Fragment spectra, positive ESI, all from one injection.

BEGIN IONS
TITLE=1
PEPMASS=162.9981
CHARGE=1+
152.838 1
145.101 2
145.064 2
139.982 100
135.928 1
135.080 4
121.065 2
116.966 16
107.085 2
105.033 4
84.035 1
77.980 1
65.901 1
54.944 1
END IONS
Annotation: Reads as inorganic or metal-containing ion. Retention 6.9 min.

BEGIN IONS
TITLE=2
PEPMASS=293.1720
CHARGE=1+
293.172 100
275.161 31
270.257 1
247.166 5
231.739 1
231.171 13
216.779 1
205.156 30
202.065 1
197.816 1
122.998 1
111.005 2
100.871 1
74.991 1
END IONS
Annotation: Fragments: 275.161 C15H24NaO3+, 247.166 C14H24NaO2+, 231.171 C14H24NaO+, 205.156 C12H22NaO+, 111.005 C3H4NaO3+. Ion C15H26NaO4+, likely [M+Na]+ of C15H26O4; structure open. Retention 6.7 min.

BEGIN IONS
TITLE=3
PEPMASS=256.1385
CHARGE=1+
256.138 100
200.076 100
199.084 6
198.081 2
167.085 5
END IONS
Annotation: Tentative composition C11H20N5S+. The selected precursor is its M+2 isotope peak. Retention 6.9 min.

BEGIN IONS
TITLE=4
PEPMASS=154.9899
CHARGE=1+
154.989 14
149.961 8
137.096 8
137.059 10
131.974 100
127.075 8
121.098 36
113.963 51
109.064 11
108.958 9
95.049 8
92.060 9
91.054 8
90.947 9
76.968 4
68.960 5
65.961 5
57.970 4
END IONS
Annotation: Probably not a sample metabolite as such: iron adduct ion, FeC4H7N2O+. Retention 7.1 min.

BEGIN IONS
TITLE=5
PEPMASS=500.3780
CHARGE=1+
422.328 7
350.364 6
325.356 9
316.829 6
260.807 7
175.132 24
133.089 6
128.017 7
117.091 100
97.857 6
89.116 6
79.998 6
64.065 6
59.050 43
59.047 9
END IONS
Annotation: [M+NH4]+ of C24H50O9; a weak lead is PPG (8), CC(O)COC(C)COC(C)COC(C)COC(C)COC(C)COC(C)COC(C)CO or something close to it. Class: Organooxygen compounds. This scan alone may not settle the call. Retention 7.1 min.
Ranked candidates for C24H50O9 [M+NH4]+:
- PPG (8), CC(O)COC(C)COC(C)COC(C)COC(C)COC(C)COC(C)COC(C)CO (17%)
- CC(O)COC(C)COC(C)COC(C)COCC(C)OCC(C)OCC(C)OCC(C)O (3%)
- other (80%)

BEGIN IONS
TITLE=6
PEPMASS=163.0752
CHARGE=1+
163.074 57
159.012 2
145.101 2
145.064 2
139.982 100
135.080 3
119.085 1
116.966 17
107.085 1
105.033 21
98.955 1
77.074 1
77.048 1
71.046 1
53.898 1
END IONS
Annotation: The ion is C10H11O2+. Retention 6.7 min.

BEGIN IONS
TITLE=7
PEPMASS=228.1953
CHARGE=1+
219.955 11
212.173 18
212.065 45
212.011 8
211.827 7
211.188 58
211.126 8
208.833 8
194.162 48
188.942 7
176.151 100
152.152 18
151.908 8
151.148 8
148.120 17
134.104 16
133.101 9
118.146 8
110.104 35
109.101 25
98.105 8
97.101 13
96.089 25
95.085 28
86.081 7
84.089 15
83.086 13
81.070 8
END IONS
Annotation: Fragment formulas: 109.101 C8H13+, 97.101 C7H13+, 95.085 C7H11+, 83.086 C6H11+. Tentative composition C13H26NO2+. Much of the strong signal is not assigned to this ion. Retention 7.2 min.

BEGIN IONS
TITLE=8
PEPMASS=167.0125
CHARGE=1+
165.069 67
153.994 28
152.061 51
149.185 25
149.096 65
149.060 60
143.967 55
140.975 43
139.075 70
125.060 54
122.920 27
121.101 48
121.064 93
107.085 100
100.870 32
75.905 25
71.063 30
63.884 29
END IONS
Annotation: Reads as inorganic or metal-containing ion. This scan alone may not settle the call. Retention 7.0 min.

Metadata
Acquired on: LTQ Orbitrap Elite
Material: sea spray aerosol on filter
Run type: standard
Data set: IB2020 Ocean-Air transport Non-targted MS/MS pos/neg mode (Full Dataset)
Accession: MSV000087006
